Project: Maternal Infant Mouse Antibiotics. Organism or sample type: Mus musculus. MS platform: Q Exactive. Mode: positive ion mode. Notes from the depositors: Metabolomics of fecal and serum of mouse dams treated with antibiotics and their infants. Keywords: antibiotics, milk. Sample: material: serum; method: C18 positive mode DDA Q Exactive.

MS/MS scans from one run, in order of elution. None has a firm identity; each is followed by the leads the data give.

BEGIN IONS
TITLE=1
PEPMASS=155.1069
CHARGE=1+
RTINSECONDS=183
72.0811 100
109.1014 82 C8H13+ loss of CH2O2
67.0546 39 C5H7+ loss of C4H8O2
57.0704 16 C4H9+ loss of C5H6O2
113.9639 8
110.1047 7
97.0649 7 C6H9O+ loss of C3H6O
95.0857 6 C7H11+ loss of C2H4O2
155.1070 5 C9H15O2+ (precursor)
81.0701 5 C6H9+ loss of C3H6O2
END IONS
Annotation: C9H15O2+; most likely C9H14O2 as [M+H]+. No structure assigned.

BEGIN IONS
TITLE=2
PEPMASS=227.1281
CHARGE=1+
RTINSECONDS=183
123.0806 100 C8H11O+
90.9767 88
151.0756 69 C9H11O2+ loss of C3H8O2
95.0856 55 C7H11+
227.1279 48 C12H19O4+ (precursor)
81.0701 47 C6H9+
72.0811 40
133.1014 34 C10H13+ loss of C2H6O4
149.0600 31 C9H9O2+ loss of C3H10O2
179.1070 24 C11H15O2+ loss of CH4O2
END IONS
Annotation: C12H19O4+; most likely C12H18O4 as [M+H]+. No structure assigned.

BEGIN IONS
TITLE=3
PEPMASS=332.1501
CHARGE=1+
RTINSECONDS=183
149.0600 100 C9H9O2+
255.1131 37
301.1187 18
150.0633 10
105.0336 7 C7H5O+
283.1079 6
213.1123 4 C11H17O4+
58.0657 3
227.1182 3
256.1163 3
END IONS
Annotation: Best ion formula, uncertain: C18H22NO5+. A better scan would help confirm this.

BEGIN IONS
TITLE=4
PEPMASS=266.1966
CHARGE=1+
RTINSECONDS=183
133.0861 100 C6H13O3+
89.0598 77 C4H9O2+
59.0497 12 C3H7O+
87.0442 10 C4H7O2+
163.0756 9
105.0336 8 C7H5O+
134.0894 5
191.1278 5 C9H19O4+ loss of C3H9NO
231.1384 4
103.0755 4 C5H11O2+
END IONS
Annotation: C12H28NO5+; most likely C12H24O5 as [M+NH4]+. No structure assigned.
Candidates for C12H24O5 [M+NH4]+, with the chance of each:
- 6% CC1COCCOCCOCCOC(C)CO1 (in silico)
- 5% 3-methyl-1,4,7,10,13-pentaoxacyclohexadecane, CC1COCCCOCCOCCOCCO1
- 4% 1,4,7,10,14-pentaoxacycloheptadecane, C1COCCCOCCOCCOCCOC1
- 85% none of these

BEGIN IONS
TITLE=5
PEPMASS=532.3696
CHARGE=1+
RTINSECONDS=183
89.0598 100 C4H9O2+
133.0861 52 C6H13O3+
58.0657 35
59.0497 18 C3H7O+
103.0755 14 C5H11O2+
140.1436 12
147.1017 12 C7H15O3+
87.0442 12 C4H7O2+
177.1125 10 C8H17O4+
101.0598 5 C5H9O2+
END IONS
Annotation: Best ion formula, uncertain: C24H54NO11+. Likely class: Organooxygen compounds.

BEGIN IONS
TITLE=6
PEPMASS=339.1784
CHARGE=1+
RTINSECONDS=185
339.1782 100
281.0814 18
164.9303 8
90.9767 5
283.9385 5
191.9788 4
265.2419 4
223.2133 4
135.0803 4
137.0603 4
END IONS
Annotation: Fragments with one fitting formula: 137.0603 C8H9O2+, 135.0803 C9H11O+.

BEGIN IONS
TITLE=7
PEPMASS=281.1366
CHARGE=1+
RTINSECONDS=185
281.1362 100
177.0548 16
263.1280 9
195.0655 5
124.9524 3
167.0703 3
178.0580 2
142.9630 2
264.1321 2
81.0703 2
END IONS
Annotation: Fragments with one fitting formula: 81.0703 C6H9+.

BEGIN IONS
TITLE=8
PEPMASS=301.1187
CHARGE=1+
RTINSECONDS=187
251.1280 100
233.1177 83 C14H17O3+ loss of C2N2O
241.0974 64 C14H13N2O2+ loss of C2H4O2
137.0599 43 C8H9O2+
283.1083 34 C16H15N2O3+ loss of H2O
215.1072 31 C14H15O2+ loss of C2H2N2O2
173.0811 31 C8H13O4+
187.1119 25 C13H15O+
163.0757 23 C10H11O2+
241.1436 20
END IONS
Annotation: Best ion formula, uncertain: C16H17N2O4+.

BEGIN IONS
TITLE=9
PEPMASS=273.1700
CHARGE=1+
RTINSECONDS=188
137.0599 100 C8H9O2+
170.1178 22
109.0650 19 C7H9O+
187.0967 17 C9H15O4+ loss of C5H10O
169.0862 15 C9H13O3+
138.0632 10
256.1912 8
83.0858 7 C6H11+
81.0701 6 C6H9+
173.0812 6 C8H13O4+
END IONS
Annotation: C14H25O5+; most likely C14H24O5 as [M+H]+. No structure assigned.

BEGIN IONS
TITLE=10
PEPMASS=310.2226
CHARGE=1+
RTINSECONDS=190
89.0599 100 C4H9O2+
274.1733 60
85.0286 35 C4H5O2+
133.0862 32 C6H13O3+
111.0442 22 C6H7O2+
188.1000 18
177.1124 14 C8H17O4+
287.1342 14
101.0599 12 C5H9O2+
275.1758 12
END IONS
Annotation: C14H32NO6+; most likely C14H28O6 as [M+NH4]+. No structure assigned.

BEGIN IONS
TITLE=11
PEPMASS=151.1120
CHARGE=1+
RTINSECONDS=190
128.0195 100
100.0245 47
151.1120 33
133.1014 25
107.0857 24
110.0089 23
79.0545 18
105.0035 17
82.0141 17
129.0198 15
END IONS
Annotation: Composition C10H15O+; not identified further. May be an in-source fragment. Some main peaks are unassigned, so the spectrum may be mixed.

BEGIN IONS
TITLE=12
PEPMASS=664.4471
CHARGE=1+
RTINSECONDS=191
89.0599 100 C4H9O2+
133.0862 64 C6H13O3+
87.0442 17 C4H7O2+
177.1127 13 C8H17O4+
506.4223 7
59.0497 7 C3H7O+
549.2507 6
340.8199 6
235.0476 6
585.4108 6
END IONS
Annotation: C30H66NO14+; most likely C30H62O14 as [M+NH4]+. No structure assigned. Likely class: Organooxygen compounds.
Candidates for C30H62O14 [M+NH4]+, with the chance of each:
- 10% CCCCOCCOCCOCCOCCOCCOCCOCCOCCOCCOCCOCCOCCOCCO (in silico)
- 6% CC(C)COCCOCCOCCOCCOCCOCCOCCOCCOCCOCCOCCOCCOCCO
- 4% CC(C)(C)OCCOCCOCCOCCOCCOCCOCCOCCOCCOCCOCCOCCOCCO (in silico)
- 80% none of these

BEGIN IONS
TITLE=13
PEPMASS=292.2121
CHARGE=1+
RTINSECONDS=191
111.0442 100 C6H7O2+
273.1700 98
187.0967 63
101.0599 51 C5H9O2+
274.1731 45
129.0548 44 C6H9O3+
215.1282 33 C11H19O4+ loss of C3H11NO
171.0654 30
169.0861 20
83.0494 19 C5H7O+
END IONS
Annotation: Best ion formula, uncertain: C14H30NO5+.

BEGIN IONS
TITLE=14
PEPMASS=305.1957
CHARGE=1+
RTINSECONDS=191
201.1123 100 C10H17O4+
137.0964 75 C9H13O+
119.0857 57 C9H11+
269.1751 54 C15H25O4+ loss of 2 H2O
165.0913 18 C10H13O2+
183.1019 15
229.1439 14 C12H21O4+ loss of C3H8O2
129.0912 13 C7H13O2+
101.0235 13 C4H5O3+
270.1785 12
END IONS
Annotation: Best ion formula, uncertain: C15H29O6+. Another ion of the same compound would help confirm this.

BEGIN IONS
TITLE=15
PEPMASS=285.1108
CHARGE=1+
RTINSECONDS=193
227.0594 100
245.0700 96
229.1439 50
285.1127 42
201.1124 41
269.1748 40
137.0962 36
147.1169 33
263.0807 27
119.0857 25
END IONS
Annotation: Fragments with one fitting formula: 147.1169 C11H15+, 137.0962 C9H13O+, 119.0857 C9H11+.

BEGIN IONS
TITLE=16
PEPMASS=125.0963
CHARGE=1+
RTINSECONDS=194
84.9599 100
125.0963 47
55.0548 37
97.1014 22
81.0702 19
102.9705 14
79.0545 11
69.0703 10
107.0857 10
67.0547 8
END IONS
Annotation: C8H13O+; most likely C8H12O as [M+H]+. No structure assigned.

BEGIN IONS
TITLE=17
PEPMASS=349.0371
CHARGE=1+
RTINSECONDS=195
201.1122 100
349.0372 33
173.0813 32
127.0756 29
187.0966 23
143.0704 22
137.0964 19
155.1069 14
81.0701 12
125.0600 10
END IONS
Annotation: Composition C12H14KN4O4S+; not identified further. Another ion of the same compound would help confirm this.

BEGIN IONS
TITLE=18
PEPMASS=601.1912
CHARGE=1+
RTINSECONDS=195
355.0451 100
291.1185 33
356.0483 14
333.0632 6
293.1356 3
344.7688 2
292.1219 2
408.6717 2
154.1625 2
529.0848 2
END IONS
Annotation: Best ion formula, uncertain: C26H42KO9S2+. Another ion of the same compound would help confirm this.

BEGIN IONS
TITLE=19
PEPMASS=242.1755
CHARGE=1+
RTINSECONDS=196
224.1648 100 C13H22NO2+ loss of H2O
227.1281 84
72.0811 40 C4H10N+
209.1175 32
181.1225 31 C11H17O2+ loss of C2H7NO
242.1751 16 C13H24NO3+ (precursor)
191.1068 13
225.1681 13
163.1118 12 C11H15O+ loss of C2H9NO2
125.0600 12 C7H9O2+
END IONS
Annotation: C13H24NO3+; most likely C13H23NO3 as [M+H]+. No structure assigned.

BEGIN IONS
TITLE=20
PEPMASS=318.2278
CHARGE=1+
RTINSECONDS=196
255.1596 100 C14H23O4+ loss of C2H9NO
187.0966 97 C9H15O4+
215.1282 88 C11H19O4+
169.0862 72 C9H13O3+
133.1014 66 C10H13+
179.1069 59
151.0756 59 C9H11O2+
151.1120 58 C10H15O+
273.1697 57 C14H25O5+ loss of C2H7N
256.1909 55 C14H26NO3+ loss of C2H6O2
END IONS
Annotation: Best ion formula, uncertain: C16H32NO5+.

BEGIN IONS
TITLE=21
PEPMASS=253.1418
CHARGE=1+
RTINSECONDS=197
253.1416 100 C12H22NaO4+ (precursor)
151.0756 15 C9H11O2+
237.1490 13
123.0807 8 C8H11O+
141.0913 6 C8H13O2+
235.1337 5
139.0754 5 C8H11O2+
121.0648 4 C8H9O+
95.0857 4 C7H11+
69.0703 4 C5H9+
END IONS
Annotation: Best ion formula, uncertain: C12H22NaO4+. The call may need more than this one scan.

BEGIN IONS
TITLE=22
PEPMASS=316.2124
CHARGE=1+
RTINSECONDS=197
149.0599 100 C9H9O2+
150.0633 43
97.0650 21 C6H9O+
127.0754 21 C7H11O2+
177.0911 18
195.1019 16
253.1438 15 C14H21O4+ loss of C2H9NO
151.0755 15 C9H11O2+
88.0759 14 C4H10NO+
123.0806 14 C8H11O+
END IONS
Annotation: Best ion formula, uncertain: C16H30NO5+.
Candidates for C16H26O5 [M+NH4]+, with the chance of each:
- 22% Artemether, COC1OC2OC3(C)CCC4C(C)CCC(C1C)C24OO3
- 4% CCCCCC(=O)CCC1C(O)CC(=O)C1CCC(=O)O
- 4% 13,14-dihydro-15-keto-tetranor Prostaglandin D2, CCCCCC(=O)CCC1C(=O)CC(O)C1CCC(=O)O
- 70% none of these

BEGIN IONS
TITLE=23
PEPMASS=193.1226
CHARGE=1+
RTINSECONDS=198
135.0442 100 C8H7O2+ loss of C4H10
147.1170 48 C11H15+ loss of CH2O2
193.1224 47 C12H17O2+ (precursor)
58.0657 43
175.1119 41 C12H15O+ loss of H2O
135.1170 30 C10H15+ loss of C2H2O2
128.0194 23
157.1017 16 C12H13+ loss of 2 H2O
109.0650 13 C7H9O+ loss of C5H8O
133.1014 13 C10H13+ loss of C2H4O2
END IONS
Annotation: C12H17O2+; most likely C12H16O2 as [M+H]+. No structure assigned.

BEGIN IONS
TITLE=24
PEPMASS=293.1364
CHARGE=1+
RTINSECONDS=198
293.1362 100 C14H22NaO5+ (precursor)
129.0912 10 C7H13O2+
101.0597 8 C5H9O2+
90.9768 7
83.0858 6 C6H11+
111.0806 5 C7H11O+
259.1546 4
191.0701 4 C11H11O3+
126.1278 3
171.1381 3 C10H19O2+
END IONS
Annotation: C14H22NaO5+; most likely C14H22O5 as [M+Na]+. No structure assigned. Another ion of the same compound would help confirm this.

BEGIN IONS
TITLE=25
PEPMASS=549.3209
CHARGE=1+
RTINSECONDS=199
126.0221 100 C2H8NO3S+
478.2628 67 C26H40NO5S+ loss of H9NO3
307.2425 36
253.1952 21 C19H25+
335.2373 20
197.1328 19 C15H17+
479.2660 19
213.1640 18 C16H21+
159.1173 16 C12H15+
224.0585 12 C7H14NO5S+
END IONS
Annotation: C26H49N2O8S+; most likely C26H45NO8S as [M+NH4]+. No structure assigned. Likely class: Steroids and steroid derivatives.
Candidates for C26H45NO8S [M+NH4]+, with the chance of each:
- 11% CC(CC(O)C(=O)NCCS(=O)(=O)O)C1CCC2C3C(O)CC4CC(O)CCC4(C)C3CC(O)C12C
- 3% CC(CC(O)C(=O)NCCS(=O)(=O)O)C1CC(O)C2C3C(O)CC4CC(O)CCC4(C)C3CCC12C
- 86% none of these

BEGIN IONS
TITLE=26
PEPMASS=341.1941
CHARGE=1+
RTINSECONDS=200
163.0756 100 C10H11O2+
105.0336 49 C7H5O+
341.1939 43 C16H30NaO6+ (precursor)
137.0965 20 C9H13O+
155.1069 17 C9H15O2+
119.0858 10 C9H11+
90.9768 10
95.0857 7 C7H11+
93.0701 5 C7H9+
123.0806 5 C8H11O+
END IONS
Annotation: C16H30NaO6+; most likely C16H30O6 as [M+Na]+. No structure assigned. Another ion of the same compound would help confirm this.

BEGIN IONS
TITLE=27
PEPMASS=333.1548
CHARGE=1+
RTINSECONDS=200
149.0600 100 C9H9O2+
201.1123 28 C10H17O4+
150.0633 16
115.0392 11 C5H7O3+
105.0336 8 C7H5O+
87.0443 7 C4H7O2+
69.0703 6 C5H9+
127.0754 5 C7H11O2+
215.1281 5 C11H19O4+
202.1156 4
END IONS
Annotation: Best ion formula, uncertain: C15H25O8+. Another ion of the same compound would help confirm this.

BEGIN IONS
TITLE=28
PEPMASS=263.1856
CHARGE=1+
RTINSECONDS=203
89.0599 100 C4H9O2+
229.1438 75 C12H21O4+ loss of CH6O
59.0496 40 C3H7O+
125.0963 32 C8H13O+
247.1331 22
97.1013 18 C7H13+
171.1021 17
147.1019 15 C7H15O3+
69.0702 14 C5H9+
101.0598 13 C5H9O2+
END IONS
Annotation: C13H27O5+; most likely C13H26O5 as [M+H]+. No structure assigned.
Candidates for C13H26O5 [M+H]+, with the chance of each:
- 31% 8-[2-(2-methoxyethoxy)ethoxy]octanoic acid, COCCOCCOCCCCCCCC(=O)O
- 69% none of these

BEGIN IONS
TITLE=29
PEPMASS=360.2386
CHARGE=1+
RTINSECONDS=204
163.0756 100 C10H11O2+
88.0759 45 C4H10NO+
105.0337 38 C7H5O+
164.0788 13
89.1075 8
297.1705 6 C16H25O5+ loss of C2H9NO
72.0811 5 C4H10N+
160.0759 4 C10H10NO+
137.0964 4
95.0856 4
END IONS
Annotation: Best ion formula, uncertain: C18H34NO6+. Another ion of the same compound would help confirm this.

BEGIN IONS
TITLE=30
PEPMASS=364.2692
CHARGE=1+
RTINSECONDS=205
141.0912 100 C8H13O2+
201.1123 76
187.0967 39 C9H15O4+
97.0650 32 C6H9O+
123.0806 31 C8H11O+
143.0705 22 C7H11O3+
159.1020 20 C8H15O3+
202.1157 12
95.0856 10 C7H11+
125.0600 10 C7H9O2+
END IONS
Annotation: Best ion formula, uncertain: C18H38NO6+. A better scan would help confirm this.

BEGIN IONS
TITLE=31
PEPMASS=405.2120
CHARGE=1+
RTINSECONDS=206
255.1595 100 C14H23O4+
123.0806 36 C8H11O+
187.0970 25 C9H15O4+
215.1279 23 C11H19O4+
141.0912 16 C8H13O2+
201.1120 15 C10H17O4+
169.0858 15 C9H13O3+
137.0962 13 C9H13O+
151.0756 11 C9H11O2+
155.1070 11 C9H15O2+
END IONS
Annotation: Best ion formula, uncertain: C19H33O9+.

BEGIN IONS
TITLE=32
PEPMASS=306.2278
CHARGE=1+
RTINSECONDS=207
287.1857 100
143.0705 63 C7H11O3+
229.1438 52 C12H21O4+ loss of C3H11NO
201.1123 38
69.0703 38 C5H9+
288.1891 36
125.0599 33 C7H9O2+
125.0963 28 C8H13O+
97.1013 26 C7H13+
230.1471 16
END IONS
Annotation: Composition C15H32NO5+; not identified further. Another ion of the same compound would help confirm this.

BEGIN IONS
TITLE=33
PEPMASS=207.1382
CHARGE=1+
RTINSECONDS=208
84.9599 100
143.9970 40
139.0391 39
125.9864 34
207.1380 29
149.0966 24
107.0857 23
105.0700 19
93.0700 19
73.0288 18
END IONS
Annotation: C13H19O2+; most likely C13H18O2 as [M+H]+. No structure assigned. Some main peaks are unassigned, so the spectrum may be mixed.

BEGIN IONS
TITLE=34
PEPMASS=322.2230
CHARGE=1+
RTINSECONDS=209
287.1856 100 C15H27O5+ loss of H2O + NH3
229.1438 52 C12H21O4+ loss of C3H11NO2
125.0963 28 C8H13O+
97.1013 17 C7H13+
288.1891 17
189.1123 15 C9H17O4+
171.1018 10 C9H15O3+
115.0391 9 C5H7O3+
230.1470 6
83.0857 5 C6H11+
END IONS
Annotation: Tentatively bis(3-hydroxypropyl) nonanedioate, O=C(CCCCCCCC(=O)OCCCO)OCCCO or a related isomer (C15H28O6, [M+NH4]+).
Candidates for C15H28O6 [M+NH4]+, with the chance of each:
- 41% bis(3-hydroxypropyl) nonanedioate, O=C(CCCCCCCC(=O)OCCCO)OCCCO
- 11% bis(2-hydroxypropyl) nonanedioate, CC(O)COC(=O)CCCCCCCC(=O)OCC(C)O
- 48% none of these
